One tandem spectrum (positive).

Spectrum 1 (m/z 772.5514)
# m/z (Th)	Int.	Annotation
184.0721	332	C5H15NO4P+
754.5379	1000	C42H77NO8P+
766.4490	33
772.5514	686	C42H79NO9P+ (precursor)
Interpretation: Tentatively the lipid PC 34:3;O (C42H78NO9P, [M+H]+). This ion alone may not settle the call. Elutes at 246 s.

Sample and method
This injection: run type: pooled QC
Study: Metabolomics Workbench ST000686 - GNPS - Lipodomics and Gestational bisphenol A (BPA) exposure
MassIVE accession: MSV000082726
